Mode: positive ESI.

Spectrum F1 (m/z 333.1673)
56.0505 = 7 "C3H6N+", 111.0557 = 9 "C5H7N2O+", 120.0451 = 5 "C7H6NO+",
126.0661 = 5 "C5H8N3O+", 132.0448 = 18 "C8H6NO+", 134.0605 = 5 "C8H8NO+",
151.0618 = 10 "C6H7N4O+", 164.0708 = 11 "C9H10NO2+", 202.0974 = 8 "C11H12N3O+",
217.0980 = 8 "C12H13N2O2+", 230.0932 = 6 "C12H12N3O2+", 245.0924 = 26 "C13H13N2O3+",
257.1038 = 6 "C13H13N4O2+", 259.1194 = 49 "C13H15N4O2+", 284.1144 = 11 "C14H14N5O2+",
291.1455 = 100 "C14H19N4O3+", 302.1252 = 49 "C14H16N5O3+", 333.1675 = 84 "C15H21N6O3+ (precursor)"
Interpretation: Ion formula probably C15H21N6O3+. Collision energy 27.5.

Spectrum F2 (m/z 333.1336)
67.0551 = 14 "C5H7+", 69.0707 = 8 "C5H9+", 79.0550 = 19 "C6H7+",
81.0706 = 13 "C6H9+", 91.0549 = 21 "C7H7+", 93.0705 = 20 "C7H9+",
95.0498 = 8 "C6H7O+", 95.0862 = 12 "C7H11+", 98.9847 = 8,
105.0704 = 26 "C8H9+", 107.0496 = 8 "C7H7O+", 107.0861 = 55 "C8H11+",
117.0703 = 10 "C9H9+", 119.0860 = 13 "C9H11+", 121.0652 = 13 "C8H9O+",
121.1015 = 14 "C9H13+", 123.0808 = 26 "C8H11O+", 125.0965 = 49 "C8H13O+",
127.0393 = 7 "C6H7O3+", 131.0858 = 12 "C10H11+", 133.1013 = 12 "C10H13+",
135.0806 = 16 "C9H11O+", 137.0600 = 9 "C8H9O2+", 145.1014 = 8 "C11H13+",
159.1169 = 7 "C12H15+", 167.0705 = 11 "C9H11O3+", 173.1325 = 7 "C13H17+",
181.0861 = 100 "C10H13O3+", 187.1121 = 7 "C13H15O+", 195.1018 = 16 "C11H15O3+",
199.1119 = 9 "C14H15O+", 201.1273 = 11 "C14H17O+", 219.1380 = 7 "C14H19O2+",
229.1223 = 13 "C15H17O2+", 247.1332 = 67 "C15H19O3+", 265.1438 = 20
Interpretation: Ion formula probably C18H21O6+. Collision energy 27.5.

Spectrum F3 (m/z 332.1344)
69.0344 = 10 "C4H5O+", 85.0292 = 14 "C4H5O2+", 97.0291 = 6 "C5H5O2+",
106.0656 = 4 "C7H8N+", 108.0813 = 100 "C7H10N+", 124.0760 = 19 "C7H10NO+",
134.0604 = 13 "C8H8NO+", 136.0759 = 17 "C8H10NO+", 152.0708 = 73 "C8H10NO2+",
161.0564 = 5, 170.0812 = 10 "C8H12NO3+", 314.1236 = 38 "C14H20NO7+",
321.1041 = 4, 332.1341 = 51 "C14H22NO8+ (precursor)"
Interpretation: [M+H]+ of C14H21NO8; a weak lead is Pyridoxine + O-Hex, Cc1ncc(COC2OC(CO)C(O)C(O)C2O)c(CO)c1O or something close to it. Class: Pyridines and derivatives. Collision energy 27.5.
Possible structures for C14H21NO8 [M+H]+ (probability): Pyridoxine + O-Hex, Cc1ncc(COC2OC(CO)C(O)C(O)C2O)c(CO)c1O: 0.24; Cc1ncc(COCC2OC(O)C(O)C(O)C2O)c(CO)c1O: 0.06; Cc1ncc(COC2(CO)OC(CO)C(O)C2O)c(CO)c1O: 0.04; other: 0.66

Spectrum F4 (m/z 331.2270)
79.0550 = 9 "C6H7+", 81.0705 = 7 "C6H9+", 83.0498 = 5 "C5H7O+",
91.0549 = 6 "C7H7+", 93.0705 = 6 "C7H9+", 95.0861 = 6 "C7H11+",
97.0654 = 85 "C6H9O+", 98.9847 = 100, 105.0705 = 6 "C8H9+",
107.0861 = 5 "C8H11+", 109.0652 = 62 "C7H9O+", 119.0861 = 5 "C9H11+",
123.0808 = 7 "C8H11O+", 137.0599 = 4 "C8H9O2+", 145.1011 = 7 "C11H13+",
159.1168 = 4 "C12H15+", 165.0698 = 5 "C13H9+", 176.9897 = 6,
211.0756 = 5, 295.2050 = 6, 313.2164 = 7 "C21H29O2+",
331.2268 = 52 "C21H31O3+ (precursor)"
Interpretation: Ion C21H31O3+, likely [M+H]+ of C21H30O3; structure open. Class: Steroids and steroid derivatives. Collision energy 27.5.

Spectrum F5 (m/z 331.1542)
81.0707 = 10 "C6H9+", 91.0549 = 30 "C7H7+", 95.0496 = 8 "C6H7O+",
98.9848 = 100, 105.0702 = 8 "C8H9+", 109.1016 = 7 "C8H13+",
119.0494 = 19 "C8H7O+", 121.0650 = 10 "C8H9O+", 122.0361 = 9,
129.0700 = 17 "C10H9+", 137.0599 = 77 "C8H9O2+", 149.0600 = 16 "C9H9O2+",
151.0755 = 90 "C9H11O2+", 157.0648 = 13 "C11H9O+", 161.0600 = 19 "C10H9O2+",
163.0755 = 19 "C10H11O2+", 165.0699 = 16 "C13H9+", 167.0855 = 19 "C13H11+",
169.1224 = 42 "C10H17O2+", 189.0912 = 30 "C12H13O2+", 193.0648 = 9,
195.0808 = 22 "C14H11O+", 197.0600 = 9 "C13H9O2+", 210.0679 = 11 "C14H10O2+•",
211.0755 = 8 "C14H11O2+", 221.0608 = 9, 221.0964 = 11 "C16H13O+",
223.0748 = 9, 225.0907 = 13, 227.1066 = 28 "C15H15O2+",
253.0855 = 15, 253.1225 = 17 "C17H17O2+", 255.1011 = 26,
285.1127 = 18 "C17H17O4+", 287.1281 = 36 "C17H19O4+", 313.1468 = 12
Interpretation: Ion C19H23O5+, likely [M+H]+ of C19H22O5; structure open. Collision energy 27.5.

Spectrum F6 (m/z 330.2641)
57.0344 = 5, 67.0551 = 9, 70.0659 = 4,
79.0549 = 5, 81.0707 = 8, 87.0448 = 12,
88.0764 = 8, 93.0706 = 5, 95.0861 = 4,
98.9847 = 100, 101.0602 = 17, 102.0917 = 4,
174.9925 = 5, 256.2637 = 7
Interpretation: Ion C18H36NO4+, likely [M+NH4]+ of C18H32O4; structure open. Some main peaks are unassigned, so the spectrum may be mixed. Collision energy 27.5.

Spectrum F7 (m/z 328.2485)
55.0188 = 4 "C3H3O+", 55.0552 = 27 "C4H7+", 67.0551 = 14 "C5H7+",
69.0708 = 25 "C5H9+", 79.0550 = 18 "C6H7+", 81.0705 = 12 "C6H9+",
83.0863 = 21 "C6H11+", 91.0549 = 9 "C7H7+", 93.0705 = 8 "C7H9+",
95.0861 = 7 "C7H11+", 97.1019 = 36 "C7H13+", 98.9848 = 100,
105.0704 = 8 "C8H9+", 107.0861 = 42 "C8H11+", 119.0860 = 6 "C9H11+",
125.0965 = 34 "C8H13O+", 133.1013 = 6 "C10H13+", 149.0967 = 5 "C10H13O+",
171.1019 = 5 "C9H15O3+", 174.9917 = 9, 189.1124 = 43 "C9H17O4+",
275.2010 = 45 "C18H27O2+"
Interpretation: Ion formula C18H34NO4+; adduct and structure open. Collision energy 27.5.

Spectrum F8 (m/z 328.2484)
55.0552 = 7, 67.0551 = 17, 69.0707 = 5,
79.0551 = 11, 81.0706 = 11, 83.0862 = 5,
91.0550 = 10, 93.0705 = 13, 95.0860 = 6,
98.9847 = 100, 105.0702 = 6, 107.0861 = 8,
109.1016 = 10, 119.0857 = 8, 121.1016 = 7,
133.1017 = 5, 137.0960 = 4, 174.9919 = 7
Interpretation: Ion C18H34NO4+, likely [M+NH4]+ of C18H30O4; structure open. Some main peaks are unassigned, so the spectrum may be mixed. Collision energy 27.5.

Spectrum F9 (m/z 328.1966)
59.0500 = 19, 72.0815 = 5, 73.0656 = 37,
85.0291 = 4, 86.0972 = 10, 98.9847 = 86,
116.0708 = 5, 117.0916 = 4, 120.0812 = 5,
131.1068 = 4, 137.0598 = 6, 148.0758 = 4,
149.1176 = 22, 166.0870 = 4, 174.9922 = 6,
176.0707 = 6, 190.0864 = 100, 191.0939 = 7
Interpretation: Low-mass fragments fit 149.1176 C7H17O3+, 116.0708 C5H10NO2+, 86.0972 C5H12N+, 73.0656 C4H9O+, 72.0815 C4H10N+. Collision energy 27.5.

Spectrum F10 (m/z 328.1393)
85.0291 = 6 "C4H5O2+", 86.0970 = 5 "C5H12N+", 98.9847 = 100,
105.0340 = 55 "C7H5O+", 138.0912 = 8 "C8H12NO+", 148.0758 = 5 "C9H10NO+",
149.0599 = 13 "C9H9O2+", 150.0916 = 4 "C9H12NO+", 166.0865 = 65 "C9H12NO2+",
174.9922 = 8, 190.0866 = 11 "C11H12NO2+"
Interpretation: Ion formula probably C15H22NO7+. Collision energy 27.5.
Possible structures for C15H21NO7 [M+H]+ (probability): O=C(NCCOC1OC(CO)C(O)C(O)C1O)c1ccccc1 (in silico): 0.08; O=C(c1ccccc1)N(CCO)C1OC(CO)C(O)C(O)C1O: 0.03; other: 0.89

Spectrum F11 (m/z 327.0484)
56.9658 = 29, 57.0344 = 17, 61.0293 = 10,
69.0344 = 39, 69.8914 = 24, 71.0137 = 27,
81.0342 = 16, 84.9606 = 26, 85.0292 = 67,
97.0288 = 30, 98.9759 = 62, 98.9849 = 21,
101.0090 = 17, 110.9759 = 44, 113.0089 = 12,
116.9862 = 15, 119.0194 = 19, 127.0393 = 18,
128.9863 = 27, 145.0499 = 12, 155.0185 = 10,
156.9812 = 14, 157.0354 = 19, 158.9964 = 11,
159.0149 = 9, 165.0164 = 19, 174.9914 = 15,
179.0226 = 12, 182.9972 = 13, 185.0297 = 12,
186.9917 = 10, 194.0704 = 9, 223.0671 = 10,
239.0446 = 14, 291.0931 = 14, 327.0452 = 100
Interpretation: Low-mass fragments fit 145.0499 C6H9O4+, 127.0393 C6H7O3+, 97.0288 C5H5O2+, 85.0292 C4H5O2+, 81.0342 C5H5O+. Collision energy 27.5.

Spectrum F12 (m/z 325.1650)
55.0552 = 30 "C4H7+", 67.0552 = 48 "C5H7+", 69.0708 = 83 "C5H9+",
79.0551 = 41 "C6H7+", 81.0707 = 58 "C6H9+", 83.0499 = 37 "C5H7O+",
91.0549 = 80 "C7H7+", 93.0707 = 49 "C7H9+", 95.0497 = 31 "C6H7O+",
95.0863 = 40 "C7H11+", 105.0705 = 100 "C8H9+", 107.0860 = 38 "C8H11+",
117.0701 = 26 "C9H9+", 119.0860 = 75 "C9H11+", 121.0650 = 30 "C8H9O+",
128.0623 = 29 "C10H8+•", 131.0859 = 95 "C10H11+", 133.1015 = 50 "C10H13+",
135.0806 = 26 "C9H11O+", 143.0859 = 51 "C11H11+", 145.1014 = 56 "C11H13+",
147.0807 = 52 "C10H11O+", 149.0599 = 26 "C9H9O2+", 149.0963 = 78 "C10H13O+",
159.0808 = 54 "C11H11O+", 161.0963 = 66 "C11H13O+", 173.1331 = 37 "C13H17+",
177.0912 = 61 "C11H13O2+", 189.0913 = 67 "C12H13O2+", 189.1275 = 45 "C13H17O+",
199.1120 = 39 "C14H15O+", 201.1277 = 67 "C14H17O+", 217.1226 = 50 "C14H17O2+",
219.1389 = 30 "C14H19O2+", 229.1225 = 39 "C15H17O2+", 247.1334 = 54 "C15H19O3+"
Interpretation: Ion C17H25O6+, likely [M+H]+ of C17H24O6; structure open. Collision energy 27.5.

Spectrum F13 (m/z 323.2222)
55.0187 = 18 "C3H3O+", 55.0551 = 17 "C4H7+", 67.0551 = 100 "C5H7+",
69.0707 = 33 "C5H9+", 71.0502 = 11 "C4H7O+", 79.0549 = 29 "C6H7+",
81.0706 = 94 "C6H9+", 83.0864 = 20 "C6H11+", 91.0549 = 51 "C7H7+",
93.0705 = 40 "C7H9+", 95.0496 = 10 "C6H7O+", 95.0862 = 58 "C7H11+",
105.0701 = 42 "C8H9+", 107.0861 = 45 "C8H11+", 109.0653 = 16 "C7H9O+",
109.1017 = 91 "C8H13+", 111.8916 = 9, 115.0546 = 10 "C9H7+",
119.0861 = 12 "C9H11+", 121.1013 = 13 "C9H13+", 123.1169 = 16 "C9H15+",
131.0856 = 11 "C10H11+", 133.1014 = 69 "C10H13+", 151.1121 = 56 "C10H15O+",
165.0554 = 8 "C9H9O3+", 169.1230 = 15 "C10H17O2+", 264.8840 = 9,
273.1841 = 12, 291.0996 = 11, 291.1934 = 22
Interpretation: Ion C19H31O4+, likely [M+H]+ of C19H30O4; structure open. Collision energy 27.5.

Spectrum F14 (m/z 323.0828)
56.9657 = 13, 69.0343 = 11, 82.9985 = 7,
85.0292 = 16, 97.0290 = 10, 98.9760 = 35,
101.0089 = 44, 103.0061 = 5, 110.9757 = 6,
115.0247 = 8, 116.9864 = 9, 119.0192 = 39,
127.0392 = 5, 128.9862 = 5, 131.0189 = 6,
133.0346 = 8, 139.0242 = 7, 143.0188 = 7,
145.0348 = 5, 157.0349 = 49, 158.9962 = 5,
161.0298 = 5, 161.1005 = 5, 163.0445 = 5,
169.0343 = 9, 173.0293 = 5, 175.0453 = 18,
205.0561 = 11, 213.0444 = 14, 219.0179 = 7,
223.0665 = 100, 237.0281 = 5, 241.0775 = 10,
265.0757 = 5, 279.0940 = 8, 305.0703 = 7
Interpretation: Low-mass fragments fit 97.0290 C5H5O2+, 85.0292 C4H5O2+. Collision energy 27.5.

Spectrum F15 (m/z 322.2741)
55.0550 = 5 "C4H7+", 62.0609 = 100 "C2H8NO+", 67.0551 = 18 "C5H7+",
79.0549 = 8 "C6H7+", 81.0706 = 16 "C6H9+", 93.0704 = 12 "C7H9+",
95.0862 = 15 "C7H11+", 107.0860 = 6 "C8H11+", 109.1015 = 6 "C8H13+",
121.1014 = 6 "C9H13+", 135.1169 = 5 "C10H15+", 261.2220 = 5 "C18H29O+",
322.2733 = 15 "C20H36NO2+ (precursor)"
Interpretation: A weak lead: NAE 18:3, C20H35NO2, [M+H]+. Collision energy 27.5.

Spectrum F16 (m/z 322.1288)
61.0294 = 4 "C2H5O2+", 69.0344 = 15 "C4H5O+", 70.0660 = 5 "C4H8N+",
73.0292 = 4 "C3H5O2+", 81.0343 = 5 "C5H5O+", 85.0291 = 18 "C4H5O2+",
97.0290 = 10 "C5H5O2+", 115.0548 = 5 "C9H7+", 129.0007 = 36,
130.0653 = 5 "C9H8N+", 132.0811 = 9 "C9H10N+", 142.0322 = 8,
142.0654 = 31 "C10H8N+", 143.0731 = 12 "C10H9N+•", 144.0811 = 18 "C10H10N+",
158.0604 = 5 "C10H8NO+", 160.0434 = 7, 160.0759 = 96 "C10H10NO+",
201.0220 = 15, 255.0508 = 6, 322.1284 = 100 "C16H20NO6+ (precursor)"
Interpretation: Ion C16H20NO6+, likely [M+H]+ of C16H19NO6; structure open. Collision energy 27.5.

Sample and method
Species named by the depositors: Euonymus alatus
Mass spectrometer: Q Exactive
Title: Reference metabolome of Euonymus alatus, several tissues, redundant spectra removed
